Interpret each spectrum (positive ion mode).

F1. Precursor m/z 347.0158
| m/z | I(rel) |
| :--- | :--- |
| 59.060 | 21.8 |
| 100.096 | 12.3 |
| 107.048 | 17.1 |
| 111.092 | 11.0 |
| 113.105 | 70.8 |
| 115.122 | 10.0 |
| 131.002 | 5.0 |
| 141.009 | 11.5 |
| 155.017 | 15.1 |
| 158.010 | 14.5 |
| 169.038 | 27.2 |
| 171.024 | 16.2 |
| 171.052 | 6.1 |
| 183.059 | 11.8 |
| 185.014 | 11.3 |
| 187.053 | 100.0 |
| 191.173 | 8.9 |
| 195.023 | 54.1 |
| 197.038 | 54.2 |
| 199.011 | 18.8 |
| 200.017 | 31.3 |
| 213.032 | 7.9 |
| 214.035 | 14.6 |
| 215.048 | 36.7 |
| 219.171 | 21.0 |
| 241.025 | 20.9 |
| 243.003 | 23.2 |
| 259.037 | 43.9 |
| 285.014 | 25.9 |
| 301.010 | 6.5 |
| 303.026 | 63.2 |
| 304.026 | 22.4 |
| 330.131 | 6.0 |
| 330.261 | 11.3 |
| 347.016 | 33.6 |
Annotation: Neutral losses: CO2 to 303.026. Fragments with one fitting formula: 111.092 C6H11N2+, 59.060 C2H7N2+.

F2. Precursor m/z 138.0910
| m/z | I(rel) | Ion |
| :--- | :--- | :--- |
| 43.017 | 4.3 | C2H3O+ (loss of C6H9N) |
| 77.040 | 3.2 |  |
| 80.051 | 4.1 |  |
| 83.061 | 5.4 |  |
| 91.054 | 7.0 | C7H7+ (loss of CH5NO) |
| 93.069 | 6.0 | C7H9+ (loss of CH3NO) |
| 94.063 | 3.7 |  |
| 95.073 | 15.2 |  |
| 96.078 | 7.3 |  |
| 120.078 | 5.7 |  |
| 121.088 | 69.1 | C8H11N+• |
| 122.057 | 3.3 |  |
| 138.091 | 100.0 | precursor |
Annotation: C8H12NO+; most likely C8H11NO as [M+H]+. No structure assigned.
Structure candidates, most likely first: 2,4,6-Trimethylpyridine 1-oxide, Cc1cc(C)[n+]([O-])c(C)c1 as [M+H]+ (25%); 1-hydroxy-2,4,5-trimethylpyridin-1-ium, Cc1cc(C)[n+](O)cc1C as [M]+ (13%); 1-hydroxy-2,3,6-trimethylpyridin-1-ium, Cc1ccc(C)[n+](O)c1C as [M]+ (9%); 1-hydroxy-2,3,4-trimethylpyridin-1-ium, Cc1cc[n+](O)c(C)c1C as [M]+ (7%); 2,3,5-trimethyl-1-oxidopyridin-1-ium, Cc1cc(C)c(C)[n+]([O-])c1 as [M+H]+ (4%); other (42%)

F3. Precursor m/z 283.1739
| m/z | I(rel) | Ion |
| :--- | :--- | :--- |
| 45.034 | 95.0 | C2H5O+ |
| 73.040 | 8.3 |  |
| 87.045 | 9.8 |  |
| 89.060 | 100.0 | C4H9O2+ |
| 113.056 | 12.8 |  |
| 135.114 | 11.8 |  |
| 169.083 | 8.6 |  |
| 177.084 | 16.4 |  |
| 211.180 | 10.9 |  |
Annotation: Tentatively Hexaethylene glycol, OCCOCCOCCOCCOCCOCCO (C12H26O7, [M+H]+). The call may need more than this one scan.
Structure candidates for C12H26O7 [M+H]+, most likely first: Hexaethylene glycol, OCCOCCOCCOCCOCCOCCO (60%); other (40%)

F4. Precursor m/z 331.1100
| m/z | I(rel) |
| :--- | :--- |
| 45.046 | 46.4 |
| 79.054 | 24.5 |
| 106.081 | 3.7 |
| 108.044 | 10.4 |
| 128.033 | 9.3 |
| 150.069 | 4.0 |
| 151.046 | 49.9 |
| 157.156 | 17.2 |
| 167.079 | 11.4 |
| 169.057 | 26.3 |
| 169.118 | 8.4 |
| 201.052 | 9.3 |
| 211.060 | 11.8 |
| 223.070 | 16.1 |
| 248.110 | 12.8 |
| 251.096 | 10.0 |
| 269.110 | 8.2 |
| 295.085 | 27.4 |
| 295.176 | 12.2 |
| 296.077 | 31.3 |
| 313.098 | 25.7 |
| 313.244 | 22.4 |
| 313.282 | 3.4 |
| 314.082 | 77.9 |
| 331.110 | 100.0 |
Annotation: Neutral losses: C6H10O5 to 169.057, C6H12O6 to 151.046. Fragments with one fitting formula: 128.033 C5H6NO3+, 79.054 C6H7+.

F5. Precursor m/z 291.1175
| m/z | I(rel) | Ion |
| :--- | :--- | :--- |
| 45.033 | 13.4 | C2H5O+ |
| 58.073 | 10.6 |  |
| 69.032 | 11.9 |  |
| 72.045 | 8.2 | C3H6NO+ |
| 81.034 | 21.0 | C5H5O+ |
| 84.045 | 52.7 | C4H6NO+ |
| 95.048 | 19.8 |  |
| 96.044 | 20.8 | C5H6NO+ |
| 97.030 | 40.3 |  |
| 101.071 | 13.8 | C4H9N2O+ |
| 110.059 | 16.7 | C6H8NO+ |
| 111.041 | 9.6 |  |
| 114.055 | 15.5 | C5H8NO2+ |
| 123.083 | 8.4 |  |
| 125.019 | 13.3 |  |
| 130.049 | 100.0 | C5H8NO3+ |
| 134.058 | 18.1 |  |
| 144.065 | 17.8 | C6H10NO3+ |
| 150.053 | 12.1 |  |
| 154.051 | 11.0 | C7H8NO3+ |
| 162.052 | 46.9 |  |
| 176.068 | 15.9 |  |
| 179.080 | 12.9 |  |
| 190.047 | 8.7 |  |
| 191.081 | 11.7 | C10H11N2O2+ |
| 192.066 | 20.1 | C10H10NO3+ (loss of CH9NO4) |
| 194.082 | 14.0 | C10H12NO3+ (loss of CH7NO4) |
| 201.125 | 26.4 |  |
| 208.058 | 93.3 |  |
| 209.089 | 15.7 |  |
| 210.076 | 17.5 | C10H12NO4+ (loss of CH7NO3) |
| 225.085 | 40.2 |  |
| 228.088 | 9.4 | C10H14NO5+ (loss of CH5NO2) |
| 228.193 | 12.7 |  |
| 231.097 | 10.0 | C9H15N2O5+ (loss of C2H4O2) |
| 243.253 | 16.7 |  |
Annotation: C11H19N2O7+; most likely C11H18N2O7 as [M+H]+. No structure assigned. Likely class: Carboxylic acids and derivatives.
Structure candidates, most likely first: Chrysopine, NC(=O)CCC1NCC2(OCC(O)C(O)C2O)OC1=O as [M+H]+ (25%); NC(=O)CCC(NCC(=O)C(O)C(O)C(O)CO)C(=O)O as [M+H-H2O]+ (21%); other (54%)

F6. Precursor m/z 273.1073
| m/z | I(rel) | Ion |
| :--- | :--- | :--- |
| 43.054 | 14.7 | C3H7+ |
| 45.044 | 41.4 |  |
| 69.034 | 4.6 | C4H5O+ |
| 77.036 | 24.8 |  |
| 81.032 | 63.2 |  |
| 84.042 | 8.5 |  |
| 96.045 | 12.4 |  |
| 97.004 | 7.3 | C3HN2O2+ |
| 97.028 | 69.8 | C5H5O2+ |
| 106.066 | 10.0 | C7H8N+ |
| 106.086 | 47.2 | C4H12NO2+ |
| 106.116 | 5.0 |  |
| 128.032 | 28.3 |  |
| 130.049 | 100.0 | C5H8NO3+ |
| 134.058 | 28.5 |  |
| 140.070 | 29.2 | C7H10NO2+ |
| 142.051 | 21.2 | C9H6N2+• |
| 144.068 | 7.1 |  |
| 148.076 | 33.7 | C9H10NO+ |
| 157.060 | 31.3 | C6H9N2O3+ |
| 162.054 | 37.3 | C9H8NO2+ |
| 170.041 | 4.1 |  |
| 174.049 | 4.8 |  |
| 176.061 | 11.5 |  |
| 178.985 | 31.2 |  |
| 192.067 | 8.0 |  |
| 194.082 | 31.7 | C10H12NO3+ (loss of CH5NO3) |
| 208.060 | 19.9 | C10H10NO4+ (loss of CH7NO2) |
| 208.155 | 4.4 |  |
| 208.903 | 11.2 |  |
| 210.076 | 8.8 | C10H12NO4+ (loss of CH5NO2) |
| 237.087 | 15.9 | C11H13N2O4+ (loss of 2 H2O) |
| 238.068 | 24.5 |  |
Annotation: Best ion formula, uncertain: C11H17N2O6+.

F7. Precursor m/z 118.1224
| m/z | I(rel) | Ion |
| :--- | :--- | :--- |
| 44.050 | 23.2 | C2H6N+ (loss of C4H10O) |
| 45.034 | 11.3 | C2H5O+ (loss of C4H11N) |
| 58.065 | 74.8 | C3H8N+ (loss of C3H8O) |
| 59.073 | 100.0 |  |
| 72.081 | 14.8 | C4H10N+ (loss of C2H6O) |
| 100.113 | 14.6 | C6H14N+ (loss of H2O) |
| 118.122 | 7.9 | precursor |
Annotation: Likely N,N-Diethylethanolamine, CCN(CC)CCO (C6H15NO, [M+H]+). Likely class: Organonitrogen compounds.
Structure candidates for C6H15NO [M+H]+, most likely first: N,N-Diethylethanolamine, CCN(CC)CCO (80%); other (20%)

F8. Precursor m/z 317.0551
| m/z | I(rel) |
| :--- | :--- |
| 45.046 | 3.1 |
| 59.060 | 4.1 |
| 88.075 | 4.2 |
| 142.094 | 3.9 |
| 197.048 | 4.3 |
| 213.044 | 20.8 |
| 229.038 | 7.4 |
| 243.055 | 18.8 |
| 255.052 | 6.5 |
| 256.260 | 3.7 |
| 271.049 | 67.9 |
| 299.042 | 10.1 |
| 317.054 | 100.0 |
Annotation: Neutral losses: CH2O2 to 271.049, C2H2O3 to 243.055. Fragments with one fitting formula: 88.075 C4H10NO+, 59.060 C2H7N2+. Candidate ion formulas, none certain: C10H13N4O6S+ (70% of fragment height).

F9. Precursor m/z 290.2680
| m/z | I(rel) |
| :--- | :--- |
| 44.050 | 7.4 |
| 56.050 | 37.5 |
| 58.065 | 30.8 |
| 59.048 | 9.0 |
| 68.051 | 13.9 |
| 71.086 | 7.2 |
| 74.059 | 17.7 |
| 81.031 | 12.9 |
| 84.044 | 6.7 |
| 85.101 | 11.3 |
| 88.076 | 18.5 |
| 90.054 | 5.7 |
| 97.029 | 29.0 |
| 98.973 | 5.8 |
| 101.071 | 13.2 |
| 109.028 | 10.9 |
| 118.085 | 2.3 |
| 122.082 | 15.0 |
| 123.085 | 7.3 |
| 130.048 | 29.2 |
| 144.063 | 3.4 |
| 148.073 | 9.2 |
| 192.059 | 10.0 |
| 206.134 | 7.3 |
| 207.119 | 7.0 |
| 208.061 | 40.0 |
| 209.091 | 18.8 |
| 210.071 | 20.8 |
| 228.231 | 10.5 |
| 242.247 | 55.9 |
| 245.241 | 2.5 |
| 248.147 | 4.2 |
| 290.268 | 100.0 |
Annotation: Best ion formula, uncertain: C16H36NO3+.

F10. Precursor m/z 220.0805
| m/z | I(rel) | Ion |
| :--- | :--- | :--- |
| 42.034 | 58.9 | C2H4N+ |
| 55.055 | 21.7 | C4H7+ |
| 60.045 | 31.3 |  |
| 74.061 | 13.0 |  |
| 85.027 | 7.8 |  |
| 88.039 | 55.1 | C3H6NO2+ |
| 88.071 | 5.2 |  |
| 97.029 | 58.5 | C5H5O2+ |
| 112.038 | 100.0 |  |
| 126.052 | 13.5 |  |
| 137.008 | 8.3 | C3H5O6+ (loss of C5H9N) |
| 138.052 | 14.4 |  |
| 143.053 | 10.7 |  |
| 144.065 | 19.8 | C6H10NO3+ (loss of C2H4O3) |
| 161.070 | 30.6 |  |
| 202.074 | 7.0 |  |
Annotation: Best ion formula, uncertain: C8H14NO6+.

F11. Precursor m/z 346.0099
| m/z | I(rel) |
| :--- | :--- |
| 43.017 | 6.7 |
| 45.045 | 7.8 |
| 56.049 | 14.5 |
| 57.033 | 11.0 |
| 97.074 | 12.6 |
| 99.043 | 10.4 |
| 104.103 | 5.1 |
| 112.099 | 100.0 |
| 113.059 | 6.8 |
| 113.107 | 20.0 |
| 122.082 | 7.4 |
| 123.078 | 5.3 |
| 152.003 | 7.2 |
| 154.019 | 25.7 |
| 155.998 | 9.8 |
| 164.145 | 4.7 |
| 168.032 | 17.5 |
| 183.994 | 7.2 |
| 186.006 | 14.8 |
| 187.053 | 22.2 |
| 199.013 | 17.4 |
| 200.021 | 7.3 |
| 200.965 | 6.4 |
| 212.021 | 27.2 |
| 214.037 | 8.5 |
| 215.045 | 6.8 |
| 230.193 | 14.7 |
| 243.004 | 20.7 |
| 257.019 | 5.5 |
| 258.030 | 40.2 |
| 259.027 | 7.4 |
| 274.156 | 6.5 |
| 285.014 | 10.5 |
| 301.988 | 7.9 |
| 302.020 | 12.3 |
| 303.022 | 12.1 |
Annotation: Neutral losses: CO2 to 302.020. Fragments with one fitting formula: 113.107 C6H13N2+, 57.033 C3H5O+, 56.049 C3H6N+, 43.017 C2H3O+.

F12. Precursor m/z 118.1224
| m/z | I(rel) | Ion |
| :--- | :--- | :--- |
| 44.050 | 42.3 | C2H6N+ (loss of C4H10O) |
| 45.034 | 20.6 | C2H5O+ (loss of C4H11N) |
| 46.066 | 7.0 |  |
| 58.066 | 96.8 | C3H8N+ (loss of C3H8O) |
| 59.073 | 100.0 |  |
| 72.081 | 27.5 | C4H10N+ (loss of C2H6O) |
| 74.096 | 7.5 | C4H12N+ (loss of C2H4O) |
| 100.111 | 11.4 | C6H14N+ (loss of H2O) |
| 118.123 | 8.8 | precursor |
Annotation: Likely N,N-Diethylethanolamine, CCN(CC)CCO (C6H15NO, [M+H]+).
Structure candidates for C6H15NO [M+H]+, most likely first: N,N-Diethylethanolamine, CCN(CC)CCO (80%); other (20%)

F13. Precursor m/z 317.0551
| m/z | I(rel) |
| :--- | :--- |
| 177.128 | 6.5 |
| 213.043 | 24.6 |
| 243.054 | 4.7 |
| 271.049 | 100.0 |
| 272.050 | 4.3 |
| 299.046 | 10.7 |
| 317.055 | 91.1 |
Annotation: Neutral losses: H2O to 299.046, CH2O2 to 271.049. Candidate ion formulas, none certain: C10H13N4O6S+ (72% of fragment height).

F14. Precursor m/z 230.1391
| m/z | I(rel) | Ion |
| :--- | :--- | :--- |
| 43.018 | 6.9 |  |
| 44.047 | 1.7 |  |
| 58.065 | 7.6 | C3H8N+ |
| 66.033 | 6.3 | C4H4N+ |
| 69.069 | 14.0 | C5H9+ |
| 71.084 | 8.3 | C5H11+ |
| 82.064 | 24.9 | C5H8N+ |
| 96.091 | 4.3 |  |
| 97.047 | 6.6 |  |
| 121.072 | 2.0 |  |
| 121.098 | 1.8 |  |
| 124.086 | 17.1 | C6H10N3+ |
| 125.166 | 4.4 |  |
| 147.094 | 2.8 |  |
| 148.084 | 8.4 |  |
| 149.080 | 3.4 |  |
| 149.096 | 1.0 |  |
| 160.077 | 2.8 |  |
| 189.108 | 1.4 |  |
| 195.138 | 3.2 |  |
| 230.140 | 100.0 | precursor |
Annotation: The ion is C12H16N5+. Likely class: Diazines. A better scan would help confirm this.

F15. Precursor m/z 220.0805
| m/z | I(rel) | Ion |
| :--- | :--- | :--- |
| 45.035 | 28.9 |  |
| 60.044 | 36.5 | C2H6NO+ |
| 73.030 | 28.1 |  |
| 76.040 | 25.5 |  |
| 81.033 | 25.9 | C5H5O+ |
| 85.028 | 7.2 | C4H5O2+ |
| 88.039 | 100.0 | C3H6NO2+ |
| 88.064 | 5.7 |  |
| 96.044 | 19.9 | C5H6NO+ |
| 97.028 | 76.3 | C5H5O2+ |
| 99.045 | 7.1 |  |
| 100.038 | 24.4 |  |
| 108.043 | 21.7 |  |
| 110.060 | 11.6 | C6H8NO+ |
| 112.038 | 18.0 |  |
| 114.060 | 14.4 |  |
| 130.050 | 12.0 | C5H8NO3+ (loss of C3H6O3) |
| 146.099 | 38.4 |  |
| 156.064 | 11.2 |  |
| 220.079 | 13.3 | precursor |
Annotation: Best ion formula, uncertain: C8H14NO6+.

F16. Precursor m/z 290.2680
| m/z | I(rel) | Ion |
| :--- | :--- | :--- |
| 57.069 | 17.1 | C4H9+ |
| 58.066 | 27.1 | C3H8N+ |
| 68.049 | 3.8 | C4H6N+ |
| 71.085 | 6.6 | C5H11+ |
| 74.059 | 14.2 |  |
| 84.960 | 12.2 |  |
| 85.030 | 3.2 |  |
| 88.076 | 15.6 | C4H10NO+ |
| 90.992 | 5.1 |  |
| 91.054 | 15.0 | C7H7+ |
| 99.039 | 4.5 |  |
| 102.054 | 9.3 |  |
| 118.087 | 13.2 |  |
| 122.078 | 3.8 |  |
| 128.947 | 12.6 |  |
| 130.049 | 5.3 |  |
| 151.001 | 6.6 |  |
| 162.054 | 10.6 |  |
| 182.076 | 7.7 |  |
| 202.067 | 6.8 |  |
| 212.082 | 8.2 |  |
| 214.069 | 3.4 |  |
| 216.982 | 4.7 |  |
| 242.248 | 70.6 | C15H32NO+ (loss of CH4O2) |
| 290.268 | 100.0 | precursor |
Annotation: Best ion formula, uncertain: C16H36NO3+.

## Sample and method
Organism: Homo sapiens
Mass spectrometer: 6545 Q-TOF LC/MS
Study: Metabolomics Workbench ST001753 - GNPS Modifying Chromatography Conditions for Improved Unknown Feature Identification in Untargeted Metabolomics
